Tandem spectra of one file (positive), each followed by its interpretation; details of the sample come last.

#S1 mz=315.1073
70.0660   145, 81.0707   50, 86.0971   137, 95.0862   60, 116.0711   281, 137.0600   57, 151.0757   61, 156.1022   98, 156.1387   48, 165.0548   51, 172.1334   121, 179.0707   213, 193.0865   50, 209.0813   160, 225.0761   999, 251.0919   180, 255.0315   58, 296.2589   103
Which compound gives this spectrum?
Losses from the precursor: CH2O2 + H2O to 251.0919. Low-mass fragments fit 116.0711 C5H10NO2+, 95.0862 C7H11+, 86.0971 C5H12N+, 70.0660 C4H8N+. No formula scored well. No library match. It comes off at 617 s.

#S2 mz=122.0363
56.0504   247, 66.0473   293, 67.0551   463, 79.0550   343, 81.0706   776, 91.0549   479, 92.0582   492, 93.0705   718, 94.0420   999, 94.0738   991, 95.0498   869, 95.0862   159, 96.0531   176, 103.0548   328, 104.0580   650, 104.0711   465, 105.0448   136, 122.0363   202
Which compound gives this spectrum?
Losses from the precursor: CO to 94.0420. Low-mass fragments fit 67.0551 C5H7+, 56.0504 C3H6N+. No formula scored well. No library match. It comes off at 632 s.

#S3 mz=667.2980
86.0971   50 "C5H12N+", 140.0708   84 "C7H10NO2+", 164.0708   49 "C9H10NO2+", 166.0865   136 "C9H12NO2+", 287.1395   54 "C16H19N2O3+", 297.1241   48 "C17H17N2O3+", 311.1397   180 "C18H19N2O3+", 313.1193   67 "C17H17N2O4+", 337.1188   999 "C19H17N2O4+", 338.1265   352 "C16H20NO7+", 339.1342   143 "C19H19N2O4+", 369.1450   260 "C20H21N2O5+", 370.1528   80 "C17H24NO8+", 371.1607   58 "C20H23N2O5+", 452.2191   201 "C25H30N3O5+", 458.1714   60 "C26H24N3O5+", 478.1985   146 "C26H28N3O6+", 510.2245   89 "C27H32N3O7+"
Best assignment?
C34H43N4O10+; most likely C34H42N4O10 as [M+H]+. No structure assigned. (p = 0.70). It comes off at 617 s.

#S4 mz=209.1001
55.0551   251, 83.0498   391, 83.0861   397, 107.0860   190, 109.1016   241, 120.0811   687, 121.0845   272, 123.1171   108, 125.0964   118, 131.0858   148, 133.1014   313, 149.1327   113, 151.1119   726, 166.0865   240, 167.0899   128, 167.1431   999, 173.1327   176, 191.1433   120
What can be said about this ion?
Ion formula C11H14NO3+; adduct and structure open. Likely class: Carboxylic acids and derivatives. The selected precursor is its M+1 isotope peak. (p = 0.91). It comes off at 638 s.

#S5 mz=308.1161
55.0552   228 "C4H7+", 83.0862   551 "C6H11+", 88.0400   300 "C3H6NO2+", 100.0762   83 "C5H10NO+", 107.0861   85 "C8H11+", 128.0345   128 "C5H6NO3+", 144.0116   279 "C5H6NO2S+", 148.0065   93 "C4H6NO3S+", 156.0293   110 "C6H6NO4+", 159.0841   791 "C8H15OS+", 162.0222   999 "C5H8NO3S+", 164.0708   83 "C9H10NO2+", 168.1023   103 "C9H14NO2+", 174.0400   817 "C6H8NO5+", 190.0172   405 "C6H8NO4S+", 208.0277   180 "C6H10NO5S+", 272.1652   102, 290.2116   249
Annotation?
Tentative composition C12H22NO6S+. (p = 0.59). It comes off at 635 s.

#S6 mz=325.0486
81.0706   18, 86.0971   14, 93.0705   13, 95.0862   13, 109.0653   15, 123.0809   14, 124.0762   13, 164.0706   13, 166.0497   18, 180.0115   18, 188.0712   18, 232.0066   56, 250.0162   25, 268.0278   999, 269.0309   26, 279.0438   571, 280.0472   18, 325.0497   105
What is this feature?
Losses from the precursor: CH2O2 to 279.0438. Candidate ion formulas, none certain: C13H13N2O6S+ 0.63. Top candidate: [M+H]+ of C13H12N2O6S. Under C13H13N2O6S+: fragments: 279.0438 C12H11N2O4S+, 268.0278 C11H10NO5S+, 232.0066 C11H6NO3S+. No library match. It comes off at 637 s.

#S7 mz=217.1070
55.0552   62 "C4H7+", 69.0707   216 "C5H9+", 83.0499   139 "C5H7O+", 89.0604   180 "C4H9O2+", 95.0861   63 "C7H11+", 101.0602   147 "C5H9O2+", 111.0446   715 "C6H7O2+", 111.1174   198 "C8H15+", 121.1015   86 "C9H13+ (loss of CH4O5)", 125.0601   67 "C7H9O2+ (loss of C3H8O3)", 129.0551   118 "C6H9O3+ (loss of C4H8O2)", 139.1120   66 "C9H15O+ (loss of CH2O4)", 143.0706   72 "C7H11O3+ (loss of C3H6O2)", 145.1014   104, 155.0706   924 "C8H11O3+ (loss of C2H6O2)", 173.0813   999 "C8H13O4+ (loss of C2H4O)", 199.0969   107 "C10H15O4+ (loss of H2O)", 217.1074   556 "C10H17O5+ (precursor)"
Which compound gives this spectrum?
C10H17O5+; most likely C10H16O5 as [M+H]+. No structure assigned. (p = 0.76). It comes off at 638 s.
Candidates, with the chance of each: Lactone G (AA-DEG), O=C1CCCCC(=O)OCCOCCO1 as [M+H]+ (0.29); bis(2-hydroxyethyl) hexanedioate, O=C(CCCCC(=O)OCCO)OCCO as [M+H-H2O]+ (0.05); none of these (0.66)

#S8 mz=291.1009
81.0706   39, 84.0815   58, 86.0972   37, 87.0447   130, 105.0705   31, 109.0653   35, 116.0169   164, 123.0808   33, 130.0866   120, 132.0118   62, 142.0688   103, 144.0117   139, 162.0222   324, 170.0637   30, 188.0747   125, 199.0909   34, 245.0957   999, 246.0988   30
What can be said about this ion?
Losses from the precursor: CH2O2 to 245.0957. Candidate ion formulas, none certain: C11H19N2O5S+ 0.87. Top candidate: [M+H]+ of C11H18N2O5S. Under C11H19N2O5S+: assigned ions: 245.0957 C10H17N2O3S+, 188.0747 C8H14NO2S+, 162.0222 C5H8NO3S+, 144.0117 C5H6NO2S+, 142.0688 C7H12NS+, 132.0118 C4H6NO2S+, 130.0866 C6H12NO2+, 116.0169 C4H6NOS+, 87.0447 C4H7O2+, 84.0815 C5H10N+. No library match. It comes off at 623 s.

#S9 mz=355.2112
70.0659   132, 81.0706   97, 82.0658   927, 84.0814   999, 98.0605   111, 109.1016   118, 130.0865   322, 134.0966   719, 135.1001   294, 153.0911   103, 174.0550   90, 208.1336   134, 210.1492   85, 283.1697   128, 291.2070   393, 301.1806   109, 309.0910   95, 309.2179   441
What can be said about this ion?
Losses from the precursor: 3 H2O to 301.1806. Low-mass fragments fit 134.0966 C9H12N+, 109.1016 C8H13+, 98.0605 C5H8NO+, 84.0814 C5H10N+, 82.0658 C5H8N+, 81.0706 C6H9+, 70.0659 C4H8N+. Commonly read as 84.0814 (lysine or pipecolate immonium), though other structures fit. No formula scored well. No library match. It comes off at 616 s.

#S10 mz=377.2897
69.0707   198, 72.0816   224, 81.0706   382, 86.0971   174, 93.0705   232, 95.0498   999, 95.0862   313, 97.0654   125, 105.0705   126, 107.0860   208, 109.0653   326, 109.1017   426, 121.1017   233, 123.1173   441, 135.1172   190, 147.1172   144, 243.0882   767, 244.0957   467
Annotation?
Low-mass fragments fit 147.1172 C11H15+, 135.1172 C10H15+, 123.1173 C9H15+, 121.1017 C9H13+, 109.1017 C8H13+, 109.0653 C7H9O+, 107.0860 C8H11+, 105.0705 C8H9+, 97.0654 C6H9O+, 95.0862 C7H11+, 95.0498 C6H7O+, 93.0705 C7H9+, 86.0971 C5H12N+, 81.0706 C6H9+, 72.0816 C4H10N+, 69.0707 C5H9+. Commonly read as 86.0971 (leucine or isoleucine immonium), though other structures fit. No formula scored well. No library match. It comes off at 616 s.

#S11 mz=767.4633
70.0658   25, 72.0815   12, 73.0656   26, 84.0814   14, 86.0971   44, 87.0447   211 "C4H7O2+", 89.0402   11, 89.0603   999 "C4H9O2+ (*CCOCCO)", 89.0835   12, 116.0711   19, 117.0915   18, 120.0811   15, 131.0706   34, 133.0862   356 "C6H13O3+ (*CCOCCOCCO)", 175.0969   11, 177.1126   36, 343.1658   10, 344.1733   26
Identity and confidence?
[M+H]+ of C34H70O18, probably HO-PEG17-OH, OCCOCCOCCOCCOCCOCCOCCOCCOCCOCCOCCOCCOCCOCCOCCOCCOCCO. Likely class: Organooxygen compounds. (p = 0.80). It comes off at 621 s.
Candidates for C34H70O18 [M+H]+, with the chance of each: HO-PEG17-OH, OCCOCCOCCOCCOCCOCCOCCOCCOCCOCCOCCOCCOCCOCCOCCOCCOCCO (0.80); none of these (0.20)

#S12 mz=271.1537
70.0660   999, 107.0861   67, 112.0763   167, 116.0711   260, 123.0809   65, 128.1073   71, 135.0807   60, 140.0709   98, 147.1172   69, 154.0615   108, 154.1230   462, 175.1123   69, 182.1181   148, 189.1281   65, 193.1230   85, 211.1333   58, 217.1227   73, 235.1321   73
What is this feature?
Low-mass fragments fit 147.1172 C11H15+, 112.0763 C6H10NO+, 107.0861 C8H11+, 70.0660 C4H8N+. Commonly read as 70.0660 (proline immonium), though other structures fit. No formula scored well. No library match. It comes off at 625 s.

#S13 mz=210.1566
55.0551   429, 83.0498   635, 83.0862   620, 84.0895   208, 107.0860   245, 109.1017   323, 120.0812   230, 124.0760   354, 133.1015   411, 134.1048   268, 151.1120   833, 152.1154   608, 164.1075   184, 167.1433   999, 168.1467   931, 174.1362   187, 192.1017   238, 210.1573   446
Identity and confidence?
Losses from the precursor: 2 H2O to 174.1362, C2H2O to 168.1467. Low-mass fragments fit 83.0862 C6H11+, 55.0551 C4H7+. No formula scored well. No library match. It comes off at 637 s.

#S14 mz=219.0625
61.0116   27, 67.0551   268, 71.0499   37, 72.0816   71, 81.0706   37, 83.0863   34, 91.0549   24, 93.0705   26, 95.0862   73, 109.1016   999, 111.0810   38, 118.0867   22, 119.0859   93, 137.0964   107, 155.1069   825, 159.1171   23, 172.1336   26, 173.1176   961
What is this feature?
Low-mass fragments fit 119.0859 C9H11+, 95.0862 C7H11+, 67.0551 C5H7+. No formula scored well. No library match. It comes off at 631 s.

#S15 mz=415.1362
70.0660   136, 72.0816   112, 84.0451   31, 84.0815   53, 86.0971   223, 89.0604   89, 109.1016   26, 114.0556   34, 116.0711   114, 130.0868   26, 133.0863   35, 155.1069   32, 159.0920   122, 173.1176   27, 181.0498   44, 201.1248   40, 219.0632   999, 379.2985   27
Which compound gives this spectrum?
Low-mass fragments fit 159.0920 C10H11N2+, 116.0711 C5H10NO2+, 89.0604 C4H9O2+, 86.0971 C5H12N+, 84.0815 C5H10N+, 72.0816 C4H10N+, 70.0660 C4H8N+. Commonly read as 86.0971 (leucine or isoleucine immonium), though other structures fit. Candidate ion formulas, none certain: C17H23N2O10+ 0.30; C18H27N2O5S2+ 0.10. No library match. It comes off at 632 s.

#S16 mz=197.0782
91.0549   212 "C7H7+", 93.0705   113 "C7H9+", 95.0861   251 "C7H11+", 97.0654   164 "C6H9O+", 105.0705   113 "C8H9+ (loss of H5NaO4)", 109.0653   126 "C7H9O+ (loss of CH5NaO3)", 109.1017   312, 119.0860   200, 123.0809   999 "C8H11O+ (loss of H3NaO3)", 133.1016   338, 137.0601   145 "C8H9O2+ (loss of H5NaO2)", 137.0964   418, 139.0757   430 "C8H11O2+ (loss of H3NaO2)", 151.1120   118, 161.0965   162, 179.0707   122, 179.1070   322, 197.0791   526 "C8H14NaO4+ (precursor)"
Identity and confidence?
C8H14NaO4+; most likely C8H14O4 as [M+Na]+. No structure assigned. (p = 0.74). It comes off at 620 s.

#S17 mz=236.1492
67.0551   57 "C5H7+", 81.0706   19, 95.0863   33, 109.1017   281 "C8H13+", 119.0861   34, 137.0964   59 "C9H13O+ (loss of CH9NO4)", 155.1069   709 "C9H15O2+ (loss of CH7NO3)", 165.0914   27, 166.0539   25, 172.0974   55 "C8H14NO3+ (loss of C2H8O2)", 173.1176   999 "C9H17O3+ (loss of CH5NO2)", 174.1211   23, 183.1021   41 "C10H15O3+ (loss of 2 H2O + NH3)", 190.0499   19, 190.0869   40, 192.0854   29, 201.1125   65 "C10H17O4+ (loss of H2O + NH3)", 218.1009   50
Annotation?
Tentatively 2-Hydroxydecanedioic acid, O=C(O)CCCCCCCC(O)C(=O)O (C10H18O5, [M+NH4]+). (p = 0.53). It comes off at 632 s.
Candidates for C10H18O5 [M+NH4]+, with the chance of each: 2-Hydroxydecanedioic acid, O=C(O)CCCCCCCC(O)C(=O)O (0.53); none of these (0.47)

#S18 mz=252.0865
87.0083   15, 118.0655   31, 120.0811   999 "C8H10N+ phenylalanine immonium", 121.0846   15, 123.0809   18, 136.0759   45 "C8H10NO+", 146.0603   135 "C9H8NO+", 165.0552   26, 166.0865   52 "C9H12NO2+ (*NC(Cc1ccccc1)C(=O)O)", 182.0817   26, 188.0710   497 "C11H10NO2+ (loss of CH2O2 + H2O)", 189.0742   14, 191.0822   32, 192.0659   24, 206.0815   761 "C11H12NO3+ (loss of CH2O2)", 207.0850   20, 217.0977   66, 235.1081   273
Best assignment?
[M+H]+ of C12H13NO5, probably n-carboxyacetyl-d-phenylalanine, O=C(O)CC(=O)NC(Cc1ccccc1)C(=O)O. Likely class: Carboxylic acids and derivatives. (p = 0.74). It comes off at 626 s.
Candidates for C12H13NO5 [M+H]+, with the chance of each: n-carboxyacetyl-d-phenylalanine, O=C(O)CC(=O)NC(Cc1ccccc1)C(=O)O (0.74); none of these (0.26)

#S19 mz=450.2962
70.0660   24 "C4H8N+", 83.0611   16 "C4H7N2+", 86.0971   27 "C5H12N+", 89.0603   20, 95.0609   38 "C5H7N2+", 110.0717   240 "C5H8N3+", 112.0873   56 "C5H10N3+", 113.0713   16 "C5H9N2O+", 124.0397   23 "C6H6NO2+", 156.0770   228 "C6H10N3O2+", 181.0499   15, 326.1299   25, 389.2796   14, 404.2914   381 "C23H38N3O3+ (loss of CH2O2)", 405.2757   17 "C23H37N2O4+ (loss of CH3NO)", 406.3074   65 "C23H40N3O3+ (loss of CO2)", 432.3049   23, 450.2963   999 "C24H40N3O5+ (precursor)"
What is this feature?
Tentative composition C24H40N3O5+. This ion alone may not settle the call. (p = 0.83). It comes off at 619 s.

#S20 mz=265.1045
81.0706   110 "C6H9+", 93.0704   111 "C7H9+", 95.0861   138 "C7H11+", 105.0704   112 "C8H9+", 107.0859   112 "C8H11+", 122.0603   117, 135.0807   156 "C9H11O+", 137.0460   209 "C4H9O5+", 147.0443   162 "C9H7O2+", 167.0817   231, 175.0758   137 "C11H11O2+ (loss of CH7NaO3)", 182.0499   272, 187.1121   110, 201.1278   153, 229.1227   116, 247.1334   116, 248.0967   124, 265.1051   999 "C12H18NaO5+ (precursor)"
Best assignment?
Tentative composition C12H18NaO5+. This ion alone may not settle the call. (p = 0.82). It comes off at 618 s.

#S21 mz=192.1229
55.0552   21, 67.0551   29, 69.0707   26, 83.0862   209 "C6H11+", 91.0548   44 "C7H7+", 105.0704   29, 111.0810   174 "C7H11O+ (loss of CH7NO3)", 119.0862   18, 129.0914   54 "C7H13O2+ (loss of CH5NO2)", 131.0860   37, 133.1015   365, 139.0756   43 "C8H11O2+ (loss of 2 H2O + NH3)", 146.0603   999, 147.0637   41, 147.1171   50, 157.0863   560 "C8H13O3+ (loss of H2O + NH3)", 174.0553   150, 175.0969   681 "C8H15O4+ (loss of NH3)"
Best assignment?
Ion formula C8H18NO4+; adduct and structure open. Likely class: Fatty Acyls. (p = 0.96). It comes off at 620 s.

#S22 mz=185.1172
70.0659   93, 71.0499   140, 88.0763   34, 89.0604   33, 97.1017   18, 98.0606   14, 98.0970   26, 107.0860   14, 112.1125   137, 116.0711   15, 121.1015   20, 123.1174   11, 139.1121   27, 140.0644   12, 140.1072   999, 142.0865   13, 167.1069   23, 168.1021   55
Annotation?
C10H17O3+; most likely C10H16O3 as [M+H]+. No structure assigned. Much of the strong signal is not assigned to this ion. It comes off at 626 s.

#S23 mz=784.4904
73.0656   23, 87.0447   194 "C4H7O2+", 89.0376   14, 89.0603   999 "C4H9O2+ (*CCOCCO)", 117.0914   18, 131.0706   35, 133.0861   408 "C6H13O3+ (*CCOCCOCCO)", 175.0968   14, 177.1125   52 "C8H17O4+ (*CCOCCOCCOCCO)"
What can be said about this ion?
[M+NH4]+ of C34H70O18, probably HO-PEG17-OH, OCCOCCOCCOCCOCCOCCOCCOCCOCCOCCOCCOCCOCCOCCOCCOCCOCCO. Likely class: Organooxygen compounds. (p = 0.87). It comes off at 620 s.
Candidates for C34H70O18 [M+NH4]+, with the chance of each: HO-PEG17-OH, OCCOCCOCCOCCOCCOCCOCCOCCOCCOCCOCCOCCOCCOCCOCCOCCOCCO (0.87); none of these (0.13)

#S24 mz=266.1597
59.0501   89 "C3H7O+", 71.0500   45 "C4H7O+", 97.0654   45 "C6H9O+", 99.0447   50 "C5H7O2+", 100.0763   87, 101.0239   175 "C4H5O3+", 101.0603   274 "C5H9O2+", 107.0497   42 "C7H7O+", 120.0812   999, 121.1016   197 "C9H13+", 123.0808   425 "C8H11O+", 131.0495   49 "C9H7O+", 166.0865   155 "C9H12NO2+", 182.0500   79, 192.1022   58, 202.0867   356, 220.0974   48, 248.0938   43
What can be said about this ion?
Ion formula C11H24NO6+; adduct and structure open. A better scan would help confirm this. (p = 0.92). It comes off at 631 s.

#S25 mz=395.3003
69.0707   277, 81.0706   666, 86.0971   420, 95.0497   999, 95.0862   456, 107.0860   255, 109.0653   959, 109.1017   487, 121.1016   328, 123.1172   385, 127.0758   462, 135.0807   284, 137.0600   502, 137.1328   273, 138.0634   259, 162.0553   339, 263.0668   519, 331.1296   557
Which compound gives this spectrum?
Low-mass fragments fit 137.1328 C10H17+, 123.1172 C9H15+, 121.1016 C9H13+, 109.1017 C8H13+, 109.0653 C7H9O+, 107.0860 C8H11+, 95.0862 C7H11+, 95.0497 C6H7O+, 86.0971 C5H12N+, 81.0706 C6H9+, 69.0707 C5H9+. Commonly read as 86.0971 (leucine or isoleucine immonium), though other structures fit. No formula scored well. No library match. It comes off at 631 s.

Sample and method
Sample origin: Mus musculus
Mass spectrometer: Q-Exactive
Study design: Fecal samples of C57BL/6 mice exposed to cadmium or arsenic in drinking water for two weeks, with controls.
Sample: time: 2 weeks exposure; method: nanoLC Q-Exactive positive DDA; material: feces; strain: C57BL/6; medium: drinking water
Title: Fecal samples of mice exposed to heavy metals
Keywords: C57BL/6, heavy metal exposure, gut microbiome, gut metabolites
